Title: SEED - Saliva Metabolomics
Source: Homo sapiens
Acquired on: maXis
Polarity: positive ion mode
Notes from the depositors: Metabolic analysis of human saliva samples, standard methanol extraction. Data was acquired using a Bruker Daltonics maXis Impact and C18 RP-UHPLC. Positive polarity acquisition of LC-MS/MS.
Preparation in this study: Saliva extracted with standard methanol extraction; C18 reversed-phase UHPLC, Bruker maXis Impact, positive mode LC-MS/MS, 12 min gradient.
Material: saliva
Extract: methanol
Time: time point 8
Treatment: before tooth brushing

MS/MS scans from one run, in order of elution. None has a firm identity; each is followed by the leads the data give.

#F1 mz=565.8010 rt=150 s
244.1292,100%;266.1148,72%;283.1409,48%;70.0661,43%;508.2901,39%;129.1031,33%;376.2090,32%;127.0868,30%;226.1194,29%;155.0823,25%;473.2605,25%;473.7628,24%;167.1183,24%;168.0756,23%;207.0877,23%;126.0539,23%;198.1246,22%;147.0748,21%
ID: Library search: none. No formula scored well. Fragments with one fitting formula: 70.0661 C4H8N+. Often a marker: 70.0661 (proline immonium); isomers are possible.

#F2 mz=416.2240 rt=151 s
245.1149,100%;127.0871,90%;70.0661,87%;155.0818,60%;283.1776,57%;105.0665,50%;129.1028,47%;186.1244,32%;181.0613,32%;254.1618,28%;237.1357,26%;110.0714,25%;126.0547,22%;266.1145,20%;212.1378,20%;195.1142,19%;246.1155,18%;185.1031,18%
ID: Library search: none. No formula scored well. Fragments with one fitting formula: 70.0661 C4H8N+. Often a marker: 70.0661 (proline immonium); isomers are possible.

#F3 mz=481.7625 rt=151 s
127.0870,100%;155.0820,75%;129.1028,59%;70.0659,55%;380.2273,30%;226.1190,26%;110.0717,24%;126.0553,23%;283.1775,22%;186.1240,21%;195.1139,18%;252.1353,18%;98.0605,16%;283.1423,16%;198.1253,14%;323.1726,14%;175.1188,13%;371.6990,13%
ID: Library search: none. No formula scored well. Fragments with one fitting formula: 70.0659 C4H8N+. Often a marker: 70.0659 (proline immonium); isomers are possible.

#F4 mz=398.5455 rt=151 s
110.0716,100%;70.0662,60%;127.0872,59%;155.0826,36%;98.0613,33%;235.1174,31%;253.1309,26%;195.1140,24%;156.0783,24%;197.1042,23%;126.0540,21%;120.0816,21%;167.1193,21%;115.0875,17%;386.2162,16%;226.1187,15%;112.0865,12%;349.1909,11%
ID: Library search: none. No formula scored well. Fragments with one fitting formula: 115.0875 C5H11N2O+, 70.0662 C4H8N+. Often a marker: 70.0662 (proline immonium); isomers are possible.

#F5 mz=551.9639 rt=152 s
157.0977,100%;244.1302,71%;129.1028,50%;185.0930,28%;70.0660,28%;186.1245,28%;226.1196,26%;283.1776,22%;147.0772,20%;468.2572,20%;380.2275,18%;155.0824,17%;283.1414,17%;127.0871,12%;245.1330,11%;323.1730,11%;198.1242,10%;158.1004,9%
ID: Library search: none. No formula scored well. Fragments with one fitting formula: 70.0660 C4H8N+. Often a marker: 70.0660 (proline immonium); isomers are possible.

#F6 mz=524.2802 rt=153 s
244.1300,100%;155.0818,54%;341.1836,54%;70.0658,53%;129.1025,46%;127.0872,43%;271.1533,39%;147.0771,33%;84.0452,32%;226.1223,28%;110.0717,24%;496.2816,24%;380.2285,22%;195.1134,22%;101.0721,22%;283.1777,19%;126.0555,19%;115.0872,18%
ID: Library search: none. No formula scored well. Neutral losses: CO to 496.2816. Fragments with one fitting formula: 115.0872 C5H11N2O+, 101.0721 C4H9N2O+, 84.0452 C4H6NO+, 70.0658 C4H8N+. Often a marker: 84.0452 (glutamate or glutamine fragment), 70.0658 (proline immonium); isomers are possible.

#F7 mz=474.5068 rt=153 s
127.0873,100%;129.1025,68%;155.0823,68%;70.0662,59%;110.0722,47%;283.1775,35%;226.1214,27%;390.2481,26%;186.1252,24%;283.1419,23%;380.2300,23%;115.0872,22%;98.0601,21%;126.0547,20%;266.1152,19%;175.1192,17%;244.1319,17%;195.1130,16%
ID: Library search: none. No formula scored well. Fragments with one fitting formula: 115.0872 C5H11N2O+, 70.0662 C4H8N+. Often a marker: 70.0662 (proline immonium); isomers are possible.

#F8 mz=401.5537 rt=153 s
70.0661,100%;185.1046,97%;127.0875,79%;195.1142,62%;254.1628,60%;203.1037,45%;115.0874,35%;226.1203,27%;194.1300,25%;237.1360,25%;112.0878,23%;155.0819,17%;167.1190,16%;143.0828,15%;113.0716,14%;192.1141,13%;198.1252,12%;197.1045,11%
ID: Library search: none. No formula scored well. Fragments with one fitting formula: 115.0874 C5H11N2O+, 70.0661 C4H8N+. Often a marker: 70.0661 (proline immonium); isomers are possible.

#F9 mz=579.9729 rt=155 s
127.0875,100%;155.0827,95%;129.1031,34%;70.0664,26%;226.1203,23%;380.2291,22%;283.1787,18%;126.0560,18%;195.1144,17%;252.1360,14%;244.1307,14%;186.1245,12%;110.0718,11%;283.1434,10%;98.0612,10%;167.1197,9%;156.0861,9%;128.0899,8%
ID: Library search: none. No formula scored well. Fragments with one fitting formula: 70.0664 C4H8N+. Often a marker: 70.0664 (proline immonium); isomers are possible.

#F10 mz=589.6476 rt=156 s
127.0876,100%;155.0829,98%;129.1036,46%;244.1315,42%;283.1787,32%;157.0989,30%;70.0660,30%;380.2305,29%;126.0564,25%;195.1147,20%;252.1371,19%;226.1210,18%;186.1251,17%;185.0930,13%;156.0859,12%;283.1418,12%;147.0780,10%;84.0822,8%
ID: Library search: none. No formula scored well. Fragments with one fitting formula: 84.0822 C5H10N+, 70.0660 C4H8N+. Often a marker: 70.0660 (proline immonium); isomers are possible.

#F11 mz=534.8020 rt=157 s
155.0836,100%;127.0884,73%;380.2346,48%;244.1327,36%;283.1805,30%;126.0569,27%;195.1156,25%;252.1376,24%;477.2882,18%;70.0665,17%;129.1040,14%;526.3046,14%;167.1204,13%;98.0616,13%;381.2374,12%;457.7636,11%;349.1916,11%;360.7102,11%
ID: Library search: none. No formula scored well. Fragments with one fitting formula: 167.1204 C9H15N2O+, 70.0665 C4H8N+. Often a marker: 70.0665 (proline immonium); isomers are possible.

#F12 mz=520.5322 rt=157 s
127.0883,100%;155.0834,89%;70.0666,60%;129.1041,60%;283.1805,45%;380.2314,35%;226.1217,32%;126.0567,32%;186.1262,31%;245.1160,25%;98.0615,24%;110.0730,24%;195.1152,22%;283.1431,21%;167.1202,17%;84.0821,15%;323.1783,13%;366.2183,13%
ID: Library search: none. No formula scored well. Fragments with one fitting formula: 167.1202 C9H15N2O+, 84.0821 C5H10N+, 70.0666 C4H8N+. Often a marker: 84.0821 (lysine or pipecolate immonium), 70.0666 (proline immonium); isomers are possible.

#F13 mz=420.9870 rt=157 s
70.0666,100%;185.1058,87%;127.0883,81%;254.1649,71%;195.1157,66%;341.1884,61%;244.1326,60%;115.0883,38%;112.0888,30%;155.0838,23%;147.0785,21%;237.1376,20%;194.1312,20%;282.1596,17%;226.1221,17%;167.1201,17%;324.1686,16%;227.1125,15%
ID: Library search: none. No formula scored well. Fragments with one fitting formula: 115.0883 C5H11N2O+, 70.0666 C4H8N+. Often a marker: 70.0666 (proline immonium); isomers are possible.

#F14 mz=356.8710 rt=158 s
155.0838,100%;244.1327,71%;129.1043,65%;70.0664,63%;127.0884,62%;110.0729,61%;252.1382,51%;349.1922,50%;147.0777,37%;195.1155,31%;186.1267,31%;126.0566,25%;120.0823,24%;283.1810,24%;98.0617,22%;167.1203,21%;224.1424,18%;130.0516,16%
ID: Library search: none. No formula scored well. Fragments with one fitting formula: 129.1043 C6H13N2O+, 70.0664 C4H8N+. Often a marker: 70.0664 (proline immonium); isomers are possible.

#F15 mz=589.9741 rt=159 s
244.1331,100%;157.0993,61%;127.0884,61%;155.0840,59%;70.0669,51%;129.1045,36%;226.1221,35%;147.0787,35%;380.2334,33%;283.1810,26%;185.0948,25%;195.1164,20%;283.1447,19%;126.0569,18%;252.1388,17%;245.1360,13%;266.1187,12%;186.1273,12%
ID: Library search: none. No formula scored well. Fragments with one fitting formula: 129.1045 C6H13N2O+, 126.0569 C6H8NO2+, 70.0669 C4H8N+. Often a marker: 70.0669 (proline immonium); isomers are possible.

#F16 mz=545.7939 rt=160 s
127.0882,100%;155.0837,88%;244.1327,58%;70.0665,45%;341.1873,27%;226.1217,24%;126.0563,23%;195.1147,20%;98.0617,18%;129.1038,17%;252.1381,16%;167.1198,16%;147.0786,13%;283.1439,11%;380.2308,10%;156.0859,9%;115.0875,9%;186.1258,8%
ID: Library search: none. No formula scored well. Fragments with one fitting formula: 115.0875 C5H11N2O+, 70.0665 C4H8N+. Often a marker: 70.0665 (proline immonium); isomers are possible.

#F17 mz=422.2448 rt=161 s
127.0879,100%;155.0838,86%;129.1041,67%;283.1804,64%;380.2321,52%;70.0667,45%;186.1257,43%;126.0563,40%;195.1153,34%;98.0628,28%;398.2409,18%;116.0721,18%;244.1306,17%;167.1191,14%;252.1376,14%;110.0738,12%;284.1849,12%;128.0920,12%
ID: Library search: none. Ranked ion formulas (unconfirmed): C25H32N3O3+ (85% of fragment height). Neutral losses: C2H2O to 380.2321. Fragments with one fitting formula: 116.0721 C5H10NO2+, 70.0667 C4H8N+. Often a marker: 70.0667 (proline immonium); isomers are possible.

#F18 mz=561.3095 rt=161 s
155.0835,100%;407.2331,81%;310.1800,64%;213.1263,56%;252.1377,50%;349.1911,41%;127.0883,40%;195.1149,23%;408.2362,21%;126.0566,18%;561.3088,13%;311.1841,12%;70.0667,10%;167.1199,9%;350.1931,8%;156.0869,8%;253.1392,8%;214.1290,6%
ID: [M+H]+ of C27H40N6O7; a weak lead is NCC(=O)N1CCCC1C(=O)N1CCCC1C(=O)N1CCCC1C(=O)N1CCCC1C(=O)N1CCCC1C(=O)O or something close to it. A better scan would help confirm this. (p = 0.55).
Candidates for C27H40N6O7 [M+H]+, with the chance of each: NCC(=O)N1CCCC1C(=O)N1CCCC1C(=O)N1CCCC1C(=O)N1CCCC1C(=O)N1CCCC1C(=O)O 0.55 | something else 0.45
Peaks: m/z 70.0667 C4H8N+ | m/z 126.0566 C6H8NO2+ | m/z 127.0883 C6H11N2O+ | m/z 155.0835 C7H11N2O2+ | m/z 167.1199 C9H15N2O+ | m/z 195.1149 C10H15N2O2+ | m/z 561.3088 precursor

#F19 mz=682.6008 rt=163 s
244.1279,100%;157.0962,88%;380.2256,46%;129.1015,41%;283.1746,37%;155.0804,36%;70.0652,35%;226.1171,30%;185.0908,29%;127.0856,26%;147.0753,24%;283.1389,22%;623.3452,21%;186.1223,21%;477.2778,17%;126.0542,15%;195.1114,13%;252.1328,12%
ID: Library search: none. No formula scored well. Fragments with one fitting formula: 147.0753 C5H11N2O3+, 70.0652 C4H8N+. Often a marker: 70.0652 (proline immonium); isomers are possible.

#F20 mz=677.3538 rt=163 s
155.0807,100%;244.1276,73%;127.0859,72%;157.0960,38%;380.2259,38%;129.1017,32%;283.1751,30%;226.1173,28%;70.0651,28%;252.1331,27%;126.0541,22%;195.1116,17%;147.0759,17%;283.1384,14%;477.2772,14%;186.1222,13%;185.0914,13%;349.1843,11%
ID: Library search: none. No formula scored well. Fragments with one fitting formula: 70.0651 C4H8N+. Often a marker: 70.0651 (proline immonium); isomers are possible.

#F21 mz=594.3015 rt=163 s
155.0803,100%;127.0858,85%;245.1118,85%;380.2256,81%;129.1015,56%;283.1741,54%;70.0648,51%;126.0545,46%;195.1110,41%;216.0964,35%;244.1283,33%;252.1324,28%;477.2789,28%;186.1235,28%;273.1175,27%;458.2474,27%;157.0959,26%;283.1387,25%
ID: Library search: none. No formula scored well. Fragments with one fitting formula: 70.0648 C4H8N+. Often a marker: 70.0648 (proline immonium); isomers are possible.

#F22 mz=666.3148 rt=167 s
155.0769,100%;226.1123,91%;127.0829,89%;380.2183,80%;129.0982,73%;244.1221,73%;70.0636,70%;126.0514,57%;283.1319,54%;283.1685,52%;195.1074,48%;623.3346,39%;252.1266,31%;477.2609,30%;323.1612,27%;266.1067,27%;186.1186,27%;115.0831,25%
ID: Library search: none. No formula scored well. Fragments with one fitting formula: 70.0636 C4H8N+. Often a marker: 70.0636 (proline immonium); isomers are possible.

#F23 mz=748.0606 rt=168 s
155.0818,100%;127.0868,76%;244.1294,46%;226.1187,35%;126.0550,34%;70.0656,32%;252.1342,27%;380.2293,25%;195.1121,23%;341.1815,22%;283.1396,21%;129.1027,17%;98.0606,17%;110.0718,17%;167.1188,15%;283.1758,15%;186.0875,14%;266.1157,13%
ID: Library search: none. No formula scored well. Fragments with one fitting formula: 70.0656 C4H8N+. Often a marker: 70.0656 (proline immonium); isomers are possible.

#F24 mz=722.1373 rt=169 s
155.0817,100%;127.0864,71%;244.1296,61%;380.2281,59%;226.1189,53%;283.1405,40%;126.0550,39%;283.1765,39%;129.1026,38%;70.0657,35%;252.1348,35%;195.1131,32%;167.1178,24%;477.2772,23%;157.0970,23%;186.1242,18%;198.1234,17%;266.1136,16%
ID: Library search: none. No formula scored well. Fragments with one fitting formula: 70.0657 C4H8N+. Often a marker: 70.0657 (proline immonium); isomers are possible.

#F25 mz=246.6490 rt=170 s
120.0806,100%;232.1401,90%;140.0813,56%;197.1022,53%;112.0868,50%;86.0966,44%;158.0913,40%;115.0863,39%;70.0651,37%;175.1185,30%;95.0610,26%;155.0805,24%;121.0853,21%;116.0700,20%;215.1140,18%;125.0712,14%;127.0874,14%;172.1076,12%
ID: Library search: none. No formula scored well.
